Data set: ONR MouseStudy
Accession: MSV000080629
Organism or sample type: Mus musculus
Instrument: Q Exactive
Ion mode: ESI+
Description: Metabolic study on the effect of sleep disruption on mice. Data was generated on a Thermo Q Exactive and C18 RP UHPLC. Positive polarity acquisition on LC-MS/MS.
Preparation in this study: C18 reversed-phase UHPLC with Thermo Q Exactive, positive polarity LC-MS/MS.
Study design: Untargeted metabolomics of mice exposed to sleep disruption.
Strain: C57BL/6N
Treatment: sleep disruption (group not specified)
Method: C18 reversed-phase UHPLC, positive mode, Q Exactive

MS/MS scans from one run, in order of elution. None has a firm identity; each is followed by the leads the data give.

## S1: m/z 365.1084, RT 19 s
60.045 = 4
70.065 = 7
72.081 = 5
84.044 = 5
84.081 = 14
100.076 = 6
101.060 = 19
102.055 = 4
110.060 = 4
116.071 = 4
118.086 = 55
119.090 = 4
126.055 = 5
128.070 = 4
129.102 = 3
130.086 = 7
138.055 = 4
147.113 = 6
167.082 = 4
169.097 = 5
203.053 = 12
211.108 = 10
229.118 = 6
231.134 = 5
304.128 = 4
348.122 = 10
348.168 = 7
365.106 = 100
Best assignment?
Fragments with one fitting formula: 147.113 C6H15N2O2+, 118.086 C5H12NO2+, 116.071 C5H10NO2+, 102.055 C4H8NO2+, 84.081 C5H10N+, 84.044 C4H6NO+, 72.081 C4H10N+, 70.065 C4H8N+, 60.045 C2H6NO+. Ranked ion formulas (unconfirmed): C15H17N4O7+ 0.24. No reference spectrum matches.

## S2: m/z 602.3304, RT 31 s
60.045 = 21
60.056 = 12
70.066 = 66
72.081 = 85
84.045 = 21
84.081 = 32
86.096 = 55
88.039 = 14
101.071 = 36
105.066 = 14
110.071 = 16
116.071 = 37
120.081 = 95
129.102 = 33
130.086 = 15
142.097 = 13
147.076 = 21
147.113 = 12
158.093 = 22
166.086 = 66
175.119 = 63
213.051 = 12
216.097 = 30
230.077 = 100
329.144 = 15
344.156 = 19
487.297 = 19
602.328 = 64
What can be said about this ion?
Fragments with one fitting formula: 147.113 C6H15N2O2+, 147.076 C5H11N2O3+, 142.097 C6H12N3O+, 129.102 C6H13N2O+, 120.081 C8H10N+, 116.071 C5H10NO2+, 105.066 C3H9N2O2+, 101.071 C4H9N2O+, 88.039 C3H6NO2+, 86.096 C5H12N+, 84.081 C5H10N+, 84.045 C4H6NO+, 72.081 C4H10N+, 70.066 C4H8N+, 60.045 C2H6NO+. Formula: undetermined. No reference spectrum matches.

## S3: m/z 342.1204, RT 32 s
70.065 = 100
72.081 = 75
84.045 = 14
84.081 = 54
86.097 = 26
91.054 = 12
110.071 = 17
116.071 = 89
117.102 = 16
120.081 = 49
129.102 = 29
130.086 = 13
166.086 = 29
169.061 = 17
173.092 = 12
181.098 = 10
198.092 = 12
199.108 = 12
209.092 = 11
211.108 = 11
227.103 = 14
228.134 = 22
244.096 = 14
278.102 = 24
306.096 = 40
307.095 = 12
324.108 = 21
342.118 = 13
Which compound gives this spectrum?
Fragments with one fitting formula: 173.092 C7H13N2O3+, 169.061 C7H9N2O3+, 130.086 C6H12NO2+, 120.081 C8H10N+, 117.102 C5H13N2O+, 116.071 C5H10NO2+, 91.054 C7H7+, 86.097 C5H12N+, 84.081 C5H10N+, 84.045 C4H6NO+, 72.081 C4H10N+, 70.065 C4H8N+. Ranked ion formulas (unconfirmed): C15H21ClN3O4+ 0.12. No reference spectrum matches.

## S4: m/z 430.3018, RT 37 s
70.065 = 68 C4H8N+
72.081 = 100 C4H10N+
74.060 = 11 C3H8NO+
84.044 = 17 C4H6NO+
84.081 = 64 C5H10N+
86.096 = 98 C5H12N+
110.071 = 18 C5H8N3+
116.070 = 37 C5H10NO2+
120.081 = 12 C8H10N+
129.102 = 67 C6H13N2O+
130.086 = 44 C6H12NO2+
132.102 = 30 C6H14NO2+
143.118 = 60 C7H15N2O+
147.113 = 78 C6H15N2O2+
157.134 = 74 C8H17N2O+
171.113 = 12 C8H15N2O2+
182.080 = 11 C9H12NO3+
185.128 = 69 C9H17N2O2+
187.108 = 12 C8H15N2O3+
189.123 = 44 C8H17N2O3+
203.138 = 14 C9H19N2O3+
211.107 = 23 C10H15N2O3+
228.171 = 11 C11H22N3O2+
234.113 = 15 C13H16NO3+ (loss of C7H24N4O2)
242.100 = 88 C9H14N4O4+•
246.181 = 44 C11H24N3O3+ (loss of C9H16N2O2)
280.117 = 39
430.302 = 93 precursor
Best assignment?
Tentatively CCC(C)C(N)C(=O)NC(C(=O)NC(C)C(=O)NC(CCCCN)C(=O)O)C(C)C or a related isomer (C20H39N5O5, [M+H]+).

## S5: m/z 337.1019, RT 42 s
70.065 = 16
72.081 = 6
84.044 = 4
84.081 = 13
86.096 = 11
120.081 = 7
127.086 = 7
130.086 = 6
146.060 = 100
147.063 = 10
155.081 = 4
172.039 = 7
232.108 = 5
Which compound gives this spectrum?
Fragments with one fitting formula: 120.081 C8H10N+, 86.096 C5H12N+, 84.081 C5H10N+, 72.081 C4H10N+, 70.065 C4H8N+. Ranked ion formulas (unconfirmed): C15H17N2O7+ 0.28. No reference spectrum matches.

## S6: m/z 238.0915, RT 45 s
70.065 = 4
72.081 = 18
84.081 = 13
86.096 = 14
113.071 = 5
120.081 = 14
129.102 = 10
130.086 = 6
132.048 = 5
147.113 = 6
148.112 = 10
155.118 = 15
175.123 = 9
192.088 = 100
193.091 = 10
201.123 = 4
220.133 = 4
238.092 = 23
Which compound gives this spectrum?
Fragments with one fitting formula: 130.086 C6H12NO2+, 120.081 C8H10N+, 86.096 C5H12N+, 84.081 C5H10N+, 72.081 C4H10N+. Ranked ion formulas (unconfirmed): C9H20NO2S2+ 0.27. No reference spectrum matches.

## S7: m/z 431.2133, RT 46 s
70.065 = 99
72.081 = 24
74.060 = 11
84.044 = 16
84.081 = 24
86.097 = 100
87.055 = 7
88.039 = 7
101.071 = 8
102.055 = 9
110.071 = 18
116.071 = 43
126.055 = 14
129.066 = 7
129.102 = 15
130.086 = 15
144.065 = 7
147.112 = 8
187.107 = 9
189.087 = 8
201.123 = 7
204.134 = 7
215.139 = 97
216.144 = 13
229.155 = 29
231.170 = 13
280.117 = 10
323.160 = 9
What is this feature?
Fragments with one fitting formula: 147.112 C6H15N2O2+, 144.065 C6H10NO3+, 130.086 C6H12NO2+, 129.102 C6H13N2O+, 129.066 C5H9N2O2+, 116.071 C5H10NO2+, 102.055 C4H8NO2+, 101.071 C4H9N2O+, 88.039 C3H6NO2+, 87.055 C3H7N2O+, 86.097 C5H12N+, 84.081 C5H10N+, 84.044 C4H6NO+, 74.060 C3H8NO+, 72.081 C4H10N+, 70.065 C4H8N+. Ranked ion formulas (unconfirmed): C18H31N4O8+ 0.20. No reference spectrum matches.

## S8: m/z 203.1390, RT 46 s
69.070 = 9 C5H9+ (loss of C4H10N2O3)
84.044 = 5 C4H6NO+ (loss of C5H13NO2)
84.081 = 14 C5H10N+ (loss of C4H9NO3)
86.096 = 100 C5H12N+ (loss of C4H7NO3)
87.100 = 5
100.039 = 20 C4H6NO2+ (loss of C5H13NO)
120.081 = 47 C8H10N+ (loss of CH9NO3)
126.055 = 7 C6H8NO2+ (loss of C3H11NO)
129.102 = 10 C6H13N2O+ (loss of C3H6O2)
130.086 = 11 C6H12NO2+ (loss of C3H7NO)
132.102 = 32 C6H14NO2+ (loss of C3H5NO)
147.113 = 14 C6H15N2O2+ (loss of C3H4O)
157.134 = 7 C8H17N2O+ (loss of CH2O2)
168.102 = 7 C9H14NO2+ (loss of H2O + NH3)
186.059 = 5
186.112 = 22 C9H16NO3+ (loss of NH3)
Identity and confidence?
Likely formula C9H18N2O3 ([M+H]+, ion C9H19N2O3+).
Structure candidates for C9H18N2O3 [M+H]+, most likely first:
2-(3-aminopropanoylamino)-3-methylpentanoic acid, CCC(C)C(NC(=O)CCN)C(=O)O 0.10
something else 0.90

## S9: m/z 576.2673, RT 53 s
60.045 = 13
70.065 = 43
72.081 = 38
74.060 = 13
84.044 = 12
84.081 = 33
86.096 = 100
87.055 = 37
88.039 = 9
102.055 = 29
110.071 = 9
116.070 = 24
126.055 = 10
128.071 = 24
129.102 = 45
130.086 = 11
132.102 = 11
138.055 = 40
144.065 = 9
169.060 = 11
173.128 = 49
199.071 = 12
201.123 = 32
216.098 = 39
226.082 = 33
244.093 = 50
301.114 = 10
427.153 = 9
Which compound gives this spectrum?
Fragments with one fitting formula: 169.060 C7H9N2O3+, 144.065 C6H10NO3+, 126.055 C6H8NO2+, 116.070 C5H10NO2+, 110.071 C5H8N3+, 102.055 C4H8NO2+, 88.039 C3H6NO2+, 87.055 C3H7N2O+, 86.096 C5H12N+, 84.081 C5H10N+, 84.044 C4H6NO+, 74.060 C3H8NO+, 72.081 C4H10N+, 70.065 C4H8N+, 60.045 C2H6NO+. Formula: undetermined. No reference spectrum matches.

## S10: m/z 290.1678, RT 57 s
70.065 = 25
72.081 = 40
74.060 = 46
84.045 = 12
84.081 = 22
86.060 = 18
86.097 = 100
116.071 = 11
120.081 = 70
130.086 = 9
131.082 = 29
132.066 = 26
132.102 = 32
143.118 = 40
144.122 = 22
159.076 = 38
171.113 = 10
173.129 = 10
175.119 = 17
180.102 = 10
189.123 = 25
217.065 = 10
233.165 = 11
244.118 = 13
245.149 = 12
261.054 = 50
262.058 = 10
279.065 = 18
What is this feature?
Fragments with one fitting formula: 120.081 C8H10N+, 86.097 C5H12N+, 86.060 C4H8NO+, 84.081 C5H10N+, 84.045 C4H6NO+, 74.060 C3H8NO+, 72.081 C4H10N+, 70.065 C4H8N+. Formula: undetermined. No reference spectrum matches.

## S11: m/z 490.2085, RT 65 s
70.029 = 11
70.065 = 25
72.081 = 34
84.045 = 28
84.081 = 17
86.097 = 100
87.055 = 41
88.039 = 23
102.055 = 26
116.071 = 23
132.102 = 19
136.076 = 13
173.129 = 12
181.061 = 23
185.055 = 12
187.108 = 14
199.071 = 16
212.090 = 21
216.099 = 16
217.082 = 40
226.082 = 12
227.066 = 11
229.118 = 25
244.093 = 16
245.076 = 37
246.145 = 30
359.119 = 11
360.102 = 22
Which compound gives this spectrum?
Fragments with one fitting formula: 116.071 C5H10NO2+, 102.055 C4H8NO2+, 88.039 C3H6NO2+, 87.055 C3H7N2O+, 86.097 C5H12N+, 84.081 C5H10N+, 84.045 C4H6NO+, 72.081 C4H10N+, 70.065 C4H8N+, 70.029 C3H4NO+. Formula: undetermined. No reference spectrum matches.

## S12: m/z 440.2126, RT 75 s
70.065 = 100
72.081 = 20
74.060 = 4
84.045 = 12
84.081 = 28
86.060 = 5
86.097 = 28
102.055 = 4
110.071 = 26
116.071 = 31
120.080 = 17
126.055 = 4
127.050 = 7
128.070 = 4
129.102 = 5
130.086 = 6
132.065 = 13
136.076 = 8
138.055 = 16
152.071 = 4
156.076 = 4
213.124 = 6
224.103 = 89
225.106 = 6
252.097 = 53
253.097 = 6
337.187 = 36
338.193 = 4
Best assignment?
Fragments with one fitting formula: 132.065 C5H10NO3+, 127.050 C5H7N2O2+, 120.080 C8H10N+, 116.071 C5H10NO2+, 110.071 C5H8N3+, 86.097 C5H12N+, 84.081 C5H10N+, 84.045 C4H6NO+, 72.081 C4H10N+, 70.065 C4H8N+. Formula: undetermined. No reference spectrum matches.

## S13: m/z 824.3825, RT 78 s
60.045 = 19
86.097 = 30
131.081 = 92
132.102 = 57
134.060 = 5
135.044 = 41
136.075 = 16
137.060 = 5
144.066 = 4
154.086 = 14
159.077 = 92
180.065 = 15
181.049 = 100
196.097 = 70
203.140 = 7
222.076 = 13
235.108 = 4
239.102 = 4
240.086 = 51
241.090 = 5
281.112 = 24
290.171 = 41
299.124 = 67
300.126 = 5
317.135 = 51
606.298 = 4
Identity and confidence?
Fragments with one fitting formula: 159.077 C6H11N2O3+, 131.081 C5H11N2O2+, 86.097 C5H12N+, 60.045 C2H6NO+. Formula: undetermined. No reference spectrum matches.

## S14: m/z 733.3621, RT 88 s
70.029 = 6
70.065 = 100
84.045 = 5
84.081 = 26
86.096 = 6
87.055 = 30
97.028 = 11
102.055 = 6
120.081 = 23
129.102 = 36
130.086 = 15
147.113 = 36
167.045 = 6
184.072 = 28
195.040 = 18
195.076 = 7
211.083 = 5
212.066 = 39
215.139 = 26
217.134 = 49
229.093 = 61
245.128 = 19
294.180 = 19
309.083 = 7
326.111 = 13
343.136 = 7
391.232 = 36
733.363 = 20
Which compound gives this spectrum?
Fragments with one fitting formula: 147.113 C6H15N2O2+, 120.081 C8H10N+, 102.055 C4H8NO2+, 87.055 C3H7N2O+, 86.096 C5H12N+, 84.081 C5H10N+, 84.045 C4H6NO+, 70.065 C4H8N+, 70.029 C3H4NO+. Formula: undetermined. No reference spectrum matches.

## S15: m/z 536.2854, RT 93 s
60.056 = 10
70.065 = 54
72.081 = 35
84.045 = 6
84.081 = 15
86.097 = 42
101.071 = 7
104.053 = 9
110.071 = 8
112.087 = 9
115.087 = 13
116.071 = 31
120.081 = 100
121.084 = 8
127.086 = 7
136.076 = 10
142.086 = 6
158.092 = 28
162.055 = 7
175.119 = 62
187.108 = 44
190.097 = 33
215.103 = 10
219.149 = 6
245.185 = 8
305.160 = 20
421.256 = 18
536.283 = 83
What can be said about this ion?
Fragments with one fitting formula: 136.076 C8H10NO+, 120.081 C8H10N+, 116.071 C5H10NO2+, 115.087 C5H11N2O+, 110.071 C5H8N3+, 101.071 C4H9N2O+, 86.097 C5H12N+, 84.081 C5H10N+, 84.045 C4H6NO+, 72.081 C4H10N+, 70.065 C4H8N+. Formula: undetermined. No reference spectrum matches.

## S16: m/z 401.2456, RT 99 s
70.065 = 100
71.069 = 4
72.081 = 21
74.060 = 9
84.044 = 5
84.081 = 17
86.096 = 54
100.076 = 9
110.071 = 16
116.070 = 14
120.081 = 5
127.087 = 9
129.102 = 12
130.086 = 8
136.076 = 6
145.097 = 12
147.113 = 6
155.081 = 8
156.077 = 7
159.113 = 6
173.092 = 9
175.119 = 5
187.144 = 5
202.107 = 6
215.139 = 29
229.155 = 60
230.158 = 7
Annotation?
Fragments with one fitting formula: 173.092 C7H13N2O3+, 147.113 C6H15N2O2+, 145.097 C6H13N2O2+, 136.076 C8H10NO+, 130.086 C6H12NO2+, 116.070 C5H10NO2+, 86.096 C5H12N+, 84.081 C5H10N+, 84.044 C4H6NO+, 74.060 C3H8NO+, 72.081 C4H10N+, 70.065 C4H8N+. Ranked ion formulas (unconfirmed): C20H37N2O4S+ 0.12. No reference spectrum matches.

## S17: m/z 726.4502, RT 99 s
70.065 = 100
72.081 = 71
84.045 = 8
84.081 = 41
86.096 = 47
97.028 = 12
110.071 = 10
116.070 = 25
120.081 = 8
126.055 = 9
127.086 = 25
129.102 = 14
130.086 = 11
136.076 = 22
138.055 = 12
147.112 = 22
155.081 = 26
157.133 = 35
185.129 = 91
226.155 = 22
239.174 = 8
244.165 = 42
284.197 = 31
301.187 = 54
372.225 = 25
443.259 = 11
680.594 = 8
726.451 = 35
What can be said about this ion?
Fragments with one fitting formula: 147.112 C6H15N2O2+, 136.076 C8H10NO+, 130.086 C6H12NO2+, 126.055 C6H8NO2+, 120.081 C8H10N+, 116.070 C5H10NO2+, 110.071 C5H8N3+, 86.096 C5H12N+, 84.081 C5H10N+, 84.045 C4H6NO+, 72.081 C4H10N+, 70.065 C4H8N+. Formula: undetermined. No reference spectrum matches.

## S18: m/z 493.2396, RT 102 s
60.045 = 100 C2H6NO+
70.029 = 7 C3H4NO+
70.065 = 42 C4H8N+
72.081 = 18 C4H10N+
84.044 = 49 C4H6NO+
84.081 = 13 C5H10N+
86.096 = 90 C5H12N+
101.071 = 54 C4H9N2O+
105.066 = 95 C3H9N2O2+
110.071 = 17 C5H8N3+
116.071 = 17 C5H10NO2+
120.081 = 15 C8H10N+
126.055 = 7 C6H8NO2+
129.066 = 9 C5H9N2O2+
158.092 = 9 C6H12N3O2+
164.034 = 9 C8H6NO3+
169.059 = 7 C5H10N2NaO3+
175.119 = 25 C6H15N4O2+
181.061 = 29 C8H9N2O3+
197.128 = 14 C10H17N2O2+
199.072 = 12
216.098 = 39 C8H14N3O4+
234.085 = 16 C9H13N3NaO3+
242.150 = 8 C11H20N3O3+
252.095 = 10 C9H15N3NaO4+
380.154 = 59 C14H23N5NaO6+ (loss of C6H11NO)
381.157 = 10
493.237 = 70 precursor
What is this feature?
Likely formula C20H34N6O7 ([M+Na]+, ion C20H34N6NaO7+). A better scan would help confirm this.

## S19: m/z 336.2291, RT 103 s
60.056 = 5
70.065 = 44 C4H8N+
72.081 = 27 C4H10N+
84.045 = 7 C4H6NO+
84.081 = 24 C5H10N+
86.035 = 11
86.096 = 71 C5H12N+
107.049 = 12 C7H7O+
110.071 = 10 C5H8N3+
114.091 = 12 C6H12NO+
116.070 = 9 C5H10NO2+
120.081 = 20 C8H10N+
129.102 = 11 C6H13N2O+
130.086 = 7 C6H12NO2+
136.076 = 7 C8H10NO+
143.118 = 8 C7H15N2O+ (loss of C11H15NO2)
147.113 = 5 C6H15N2O2+ (loss of C12H15NO)
148.051 = 4
149.060 = 5 C9H9O2+ (loss of C9H21N3O)
157.133 = 5 C8H17N2O+ (loss of C10H13NO2)
206.117 = 100 C12H16NO2+ (loss of C6H14N2O)
207.065 = 4
207.121 = 13
233.165 = 5 C14H21N2O+ (loss of C4H9NO2)
234.123 = 98 C12H16N3O2+ (loss of C6H14O)
319.201 = 21 C18H27N2O3+ (loss of NH3)
320.203 = 4
336.228 = 66 precursor
Identity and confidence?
Likely formula C18H29N3O3 ([M+H]+, ion C18H30N3O3+).
Structure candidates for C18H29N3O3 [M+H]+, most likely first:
CC(=O)NCCCCNCCCNC(=O)CCc1ccc(O)cc1 (in silico) 0.20
something else 0.80
